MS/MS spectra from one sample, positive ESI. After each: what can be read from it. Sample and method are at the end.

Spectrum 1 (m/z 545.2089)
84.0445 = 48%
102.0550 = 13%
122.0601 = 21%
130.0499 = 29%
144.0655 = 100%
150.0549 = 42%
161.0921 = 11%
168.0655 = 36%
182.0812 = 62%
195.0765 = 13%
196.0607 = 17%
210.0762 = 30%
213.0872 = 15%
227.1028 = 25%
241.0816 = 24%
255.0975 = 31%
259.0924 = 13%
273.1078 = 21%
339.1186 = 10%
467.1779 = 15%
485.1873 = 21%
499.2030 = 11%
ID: Tentative composition C22H33N4O12+. Retention time: 165 s.
Peaks:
- 499.2030 C21H31N4O10+ loss of CH2O2
- 485.1873 C20H29N4O10+ loss of C2H4O2
- 467.1779 C20H27N4O9+ loss of C2H6O3
- 339.1186 C15H19N2O7+
- 273.1078 C11H17N2O6+
- 259.0924 C10H15N2O6+
- 255.0975 C11H15N2O5+
- 241.0816 C10H13N2O5+
- 227.1028 C10H15N2O4+
- 213.0872 C9H13N2O4+
- 210.0762 C10H12NO4+
- 196.0607 C9H10NO4+
- 195.0765 C9H11N2O3+
- 182.0812 C9H12NO3+
- 168.0655 C8H10NO3+
- 161.0921 C6H13N2O3+
- 150.0549 C8H8NO2+
- 144.0655 C6H10NO3+
- 130.0499 C5H8NO3+
- 122.0601 C7H8NO+
- 102.0550 C4H8NO2+
- 84.0445 C4H6NO+

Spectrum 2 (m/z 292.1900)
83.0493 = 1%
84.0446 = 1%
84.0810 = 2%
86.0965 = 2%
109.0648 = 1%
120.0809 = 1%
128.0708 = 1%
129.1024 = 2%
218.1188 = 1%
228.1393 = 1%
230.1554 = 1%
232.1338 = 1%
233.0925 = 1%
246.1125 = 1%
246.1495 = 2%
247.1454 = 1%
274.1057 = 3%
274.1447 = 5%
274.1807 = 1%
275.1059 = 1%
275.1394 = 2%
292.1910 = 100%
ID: Tentative composition C17H26NO3+. This scan alone may not settle the call. Retention time: 162 s.

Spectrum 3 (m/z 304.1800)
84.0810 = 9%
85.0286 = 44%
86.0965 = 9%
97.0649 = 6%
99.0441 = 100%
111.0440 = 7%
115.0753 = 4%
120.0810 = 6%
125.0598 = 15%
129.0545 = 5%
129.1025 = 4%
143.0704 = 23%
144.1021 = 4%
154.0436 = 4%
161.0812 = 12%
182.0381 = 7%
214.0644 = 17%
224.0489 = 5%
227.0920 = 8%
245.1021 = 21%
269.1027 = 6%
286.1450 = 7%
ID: Low-mass fragments fit 125.0598 C7H9O2+, 120.0810 C8H10N+, 111.0440 C6H7O2+, 99.0441 C5H7O2+, 97.0649 C6H9O+, 86.0965 C5H12N+, 85.0286 C4H5O2+, 84.0810 C5H10N+. Retention time: 164 s.

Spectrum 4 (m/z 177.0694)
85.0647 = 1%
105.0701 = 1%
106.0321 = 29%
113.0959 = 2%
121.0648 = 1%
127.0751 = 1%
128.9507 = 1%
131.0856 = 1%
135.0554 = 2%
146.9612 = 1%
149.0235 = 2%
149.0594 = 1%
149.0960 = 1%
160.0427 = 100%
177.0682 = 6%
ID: C6H13N2O2S+; most likely C6H12N2O2S as [M+H]+. No structure assigned. Likely class: Carboxylic acids and derivatives. Retention time: 165 s.
Peaks:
- 177.0682 C6H13N2O2S+ precursor
- 160.0427 C6H10NO2S+ loss of NH3
- 106.0321 C3H8NOS+ loss of C3H5NO

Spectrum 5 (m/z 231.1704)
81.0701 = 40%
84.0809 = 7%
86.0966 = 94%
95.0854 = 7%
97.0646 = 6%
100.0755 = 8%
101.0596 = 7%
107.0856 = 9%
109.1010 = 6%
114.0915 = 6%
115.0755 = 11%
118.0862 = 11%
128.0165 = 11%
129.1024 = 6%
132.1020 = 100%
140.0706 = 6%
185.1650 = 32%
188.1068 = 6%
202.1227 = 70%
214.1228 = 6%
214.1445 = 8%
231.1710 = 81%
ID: [M+H]+ of C11H22N2O3; a weak lead is H-Ile-Val-OH, CCC(C)C(N)C(=O)NC(C(=O)O)C(C)C or something close to it. Likely class: Carboxylic acids and derivatives. Retention time: 164 s.
Peaks:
- 231.1710 C11H23N2O3+ precursor
- 214.1445 C11H20NO3+ loss of NH3
- 185.1650 C10H21N2O+ loss of CH2O2
- 132.1020 C6H14NO2+ loss of C5H9NO
- 129.1024 C6H13N2O+
- 118.0862 C5H12NO2+
- 115.0755 C6H11O2+
- 114.0915 C6H12NO+
- 109.1010 C8H13+
- 107.0856 C8H11+
- 101.0596 C5H9O2+
- 100.0755 C5H10NO+
- 97.0646 C6H9O+
- 95.0854 C7H11+
- 86.0966 C5H12N+
- 84.0809 C5H10N+
- 81.0701 C6H9+

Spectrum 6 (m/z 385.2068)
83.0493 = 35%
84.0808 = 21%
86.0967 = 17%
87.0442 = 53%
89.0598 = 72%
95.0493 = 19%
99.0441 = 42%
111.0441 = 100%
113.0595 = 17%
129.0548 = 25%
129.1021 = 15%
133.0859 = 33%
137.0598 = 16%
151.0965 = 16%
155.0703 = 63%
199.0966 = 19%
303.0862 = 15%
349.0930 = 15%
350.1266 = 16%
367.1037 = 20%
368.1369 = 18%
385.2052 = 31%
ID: Low-mass fragments fit 155.0703 C8H11O3+, 133.0859 C6H13O3+, 129.1021 C6H13N2O+, 129.0548 C6H9O3+, 113.0595 C6H9O2+, 111.0441 C6H7O2+, 99.0441 C5H7O2+, 95.0493 C6H7O+, 89.0598 C4H9O2+, 87.0442 C4H7O2+, 86.0967 C5H12N+, 84.0808 C5H10N+, 83.0493 C5H7O+. Commonly read as 133.0859 (polyethylene glycol unit), 89.0598 (polyethylene glycol unit), 86.0967 (leucine or isoleucine immonium), though other structures fit. Retention time: 164 s.

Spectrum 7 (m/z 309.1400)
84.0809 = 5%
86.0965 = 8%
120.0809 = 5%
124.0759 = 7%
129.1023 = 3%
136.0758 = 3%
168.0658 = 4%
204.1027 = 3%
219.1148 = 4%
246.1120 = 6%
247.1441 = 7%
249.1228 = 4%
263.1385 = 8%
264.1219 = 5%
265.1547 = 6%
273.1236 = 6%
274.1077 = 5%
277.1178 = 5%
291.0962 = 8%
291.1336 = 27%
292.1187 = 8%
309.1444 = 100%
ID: Reads as metal adduct ion. Retention time: 166 s.

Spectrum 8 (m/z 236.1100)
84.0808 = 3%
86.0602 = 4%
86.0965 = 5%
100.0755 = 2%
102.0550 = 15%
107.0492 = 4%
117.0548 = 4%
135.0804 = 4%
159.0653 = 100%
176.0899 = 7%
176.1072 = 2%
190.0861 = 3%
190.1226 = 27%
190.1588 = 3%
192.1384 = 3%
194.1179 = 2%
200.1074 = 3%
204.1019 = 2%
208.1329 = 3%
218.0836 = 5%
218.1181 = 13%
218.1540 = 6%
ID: No confident match or formula. Retention time: 161 s.

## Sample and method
Source given for the study: environmental samples
MS platform: Q Exactive
Preparation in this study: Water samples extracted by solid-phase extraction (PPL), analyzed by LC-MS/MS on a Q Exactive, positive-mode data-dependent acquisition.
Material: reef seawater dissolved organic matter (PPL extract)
Setting: coral reef, Moorea
Extract: solid-phase extraction (PPL)
Dataset: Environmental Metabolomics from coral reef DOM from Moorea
